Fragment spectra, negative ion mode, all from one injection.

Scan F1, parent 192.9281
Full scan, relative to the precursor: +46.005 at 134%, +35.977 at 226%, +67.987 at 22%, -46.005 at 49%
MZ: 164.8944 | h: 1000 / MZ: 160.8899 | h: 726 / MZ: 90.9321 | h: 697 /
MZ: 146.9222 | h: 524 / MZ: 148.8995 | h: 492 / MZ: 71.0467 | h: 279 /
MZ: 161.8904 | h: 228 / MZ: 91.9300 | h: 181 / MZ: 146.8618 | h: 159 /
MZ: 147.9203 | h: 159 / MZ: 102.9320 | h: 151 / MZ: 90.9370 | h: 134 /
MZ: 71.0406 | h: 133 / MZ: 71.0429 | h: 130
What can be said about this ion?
Reads as inorganic or metal-containing ion. Confidence 0.80. Observed at 36.9 min. Collision energy 21.5.

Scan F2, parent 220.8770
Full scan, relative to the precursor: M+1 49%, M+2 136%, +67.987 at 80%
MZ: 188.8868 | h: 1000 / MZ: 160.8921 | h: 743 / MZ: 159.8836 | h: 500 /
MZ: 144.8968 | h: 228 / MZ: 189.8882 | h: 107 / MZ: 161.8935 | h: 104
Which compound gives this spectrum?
Reads as inorganic or metal-containing ion. Confidence 0.80. Observed at 37.0 min. Collision energy 21.5.

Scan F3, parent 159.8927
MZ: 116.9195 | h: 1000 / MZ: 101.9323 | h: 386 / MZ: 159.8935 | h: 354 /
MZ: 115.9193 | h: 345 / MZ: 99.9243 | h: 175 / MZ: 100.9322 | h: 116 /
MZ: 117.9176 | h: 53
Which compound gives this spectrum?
Reads as inorganic or metal-containing ion. Confidence 0.80. The spectrum may be mixed. Observed at 37.0 min. Collision energy 21.5.

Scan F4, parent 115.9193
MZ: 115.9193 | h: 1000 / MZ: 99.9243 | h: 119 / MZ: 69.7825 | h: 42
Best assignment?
Reads as inorganic or metal-containing ion. This scan alone may not settle the call. Confidence 0.78. Observed at 36.9 min. Collision energy 21.5.

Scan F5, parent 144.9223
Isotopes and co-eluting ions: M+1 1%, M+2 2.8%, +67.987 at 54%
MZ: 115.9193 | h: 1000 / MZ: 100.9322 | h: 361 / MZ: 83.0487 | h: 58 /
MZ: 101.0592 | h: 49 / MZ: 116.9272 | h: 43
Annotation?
Reads as inorganic or metal-containing ion. Confidence 0.80. Observed at 36.9 min. Collision energy 21.5.

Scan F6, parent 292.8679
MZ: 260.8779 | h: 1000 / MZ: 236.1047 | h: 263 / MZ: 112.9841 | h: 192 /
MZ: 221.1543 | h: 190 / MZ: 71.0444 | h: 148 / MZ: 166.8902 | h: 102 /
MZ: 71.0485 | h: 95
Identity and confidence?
Reads as inorganic or metal-containing ion. Confidence 0.80. Observed at 36.9 min. Collision energy 21.5.

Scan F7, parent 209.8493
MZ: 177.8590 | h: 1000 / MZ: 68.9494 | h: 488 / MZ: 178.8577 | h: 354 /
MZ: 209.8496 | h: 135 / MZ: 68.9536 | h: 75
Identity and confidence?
Reads as inorganic or metal-containing ion. Confidence 0.80. Observed at 37.0 min. Collision energy 21.5.

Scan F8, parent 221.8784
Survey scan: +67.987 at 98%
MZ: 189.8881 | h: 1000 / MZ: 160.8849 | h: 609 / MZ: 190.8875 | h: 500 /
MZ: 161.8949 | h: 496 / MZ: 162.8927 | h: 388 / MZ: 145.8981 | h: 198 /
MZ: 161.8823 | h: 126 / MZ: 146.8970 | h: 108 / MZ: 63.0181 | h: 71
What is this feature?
Reads as inorganic or metal-containing ion. Confidence 0.80. Observed at 37.0 min. Collision energy 21.5.

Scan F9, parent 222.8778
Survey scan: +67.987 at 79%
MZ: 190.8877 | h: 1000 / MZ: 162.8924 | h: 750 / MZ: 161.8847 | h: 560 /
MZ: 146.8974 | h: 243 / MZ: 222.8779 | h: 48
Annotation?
Reads as inorganic or metal-containing ion. Confidence 0.80. Observed at 37.0 min. Collision energy 21.5.

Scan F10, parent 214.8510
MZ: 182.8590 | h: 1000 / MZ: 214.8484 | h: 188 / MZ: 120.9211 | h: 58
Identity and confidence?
Reads as inorganic or metal-containing ion. This scan alone may not settle the call. Confidence 0.78. The spectrum may be mixed. Observed at 36.9 min. Collision energy 21.5.

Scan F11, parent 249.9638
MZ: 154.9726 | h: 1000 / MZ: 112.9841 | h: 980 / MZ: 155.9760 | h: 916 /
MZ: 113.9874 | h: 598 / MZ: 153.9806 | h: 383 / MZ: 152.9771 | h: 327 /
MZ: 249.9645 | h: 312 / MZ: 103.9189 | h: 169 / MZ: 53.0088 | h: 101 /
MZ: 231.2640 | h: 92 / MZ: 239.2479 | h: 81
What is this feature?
Reads as inorganic or metal-containing ion. Confidence 0.80. The spectrum may be mixed. Observed at 36.9 min. Collision energy 21.5.

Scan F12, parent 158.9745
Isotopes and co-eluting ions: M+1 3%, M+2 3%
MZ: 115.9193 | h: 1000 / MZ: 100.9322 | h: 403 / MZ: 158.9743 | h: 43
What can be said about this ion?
Reads as inorganic or metal-containing ion. Confidence 0.80. Observed at 37.0 min. Collision energy 21.5.

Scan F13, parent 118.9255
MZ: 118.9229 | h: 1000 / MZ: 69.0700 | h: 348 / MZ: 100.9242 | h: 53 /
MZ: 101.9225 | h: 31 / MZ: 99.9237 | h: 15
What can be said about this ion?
Reads as inorganic or metal-containing ion. This scan alone may not settle the call. Confidence 0.78. Observed at 37.0 min. Collision energy 21.5.

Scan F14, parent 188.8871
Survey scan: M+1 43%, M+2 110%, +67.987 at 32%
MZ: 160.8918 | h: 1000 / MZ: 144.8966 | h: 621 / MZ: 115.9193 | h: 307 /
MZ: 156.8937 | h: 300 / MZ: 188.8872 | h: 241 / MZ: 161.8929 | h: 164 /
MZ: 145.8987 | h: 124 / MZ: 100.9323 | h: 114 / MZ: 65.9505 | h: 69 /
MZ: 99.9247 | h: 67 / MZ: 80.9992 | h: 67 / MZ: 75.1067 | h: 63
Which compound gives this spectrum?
Reads as inorganic or metal-containing ion. Confidence 0.80. Observed at 36.9 min. Collision energy 21.5.

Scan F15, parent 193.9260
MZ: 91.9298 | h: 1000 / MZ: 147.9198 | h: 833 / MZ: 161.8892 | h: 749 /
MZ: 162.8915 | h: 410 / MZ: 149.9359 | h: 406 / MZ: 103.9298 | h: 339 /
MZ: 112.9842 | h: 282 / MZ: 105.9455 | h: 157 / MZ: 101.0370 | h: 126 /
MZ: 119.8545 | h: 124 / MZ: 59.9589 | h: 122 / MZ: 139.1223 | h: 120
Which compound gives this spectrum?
Reads as inorganic or metal-containing ion. Confidence 0.80. The spectrum may be mixed. Observed at 37.0 min. Collision energy 21.5.

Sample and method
Sample origin: Solanum lycopersicum
Mass spectrometer: Thermo Q Exactive Plus Orbitrap
Preparation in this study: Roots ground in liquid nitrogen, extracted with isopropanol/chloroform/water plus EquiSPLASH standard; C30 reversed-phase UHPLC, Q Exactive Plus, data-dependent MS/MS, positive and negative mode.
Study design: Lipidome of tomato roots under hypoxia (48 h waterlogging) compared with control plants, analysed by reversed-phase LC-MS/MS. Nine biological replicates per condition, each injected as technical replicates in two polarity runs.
Strain: Moneymaker
Treatment: control (no waterlogging)
Material: roots
Extract: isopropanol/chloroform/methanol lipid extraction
Method: C30 reversed phase, negative mode
Study: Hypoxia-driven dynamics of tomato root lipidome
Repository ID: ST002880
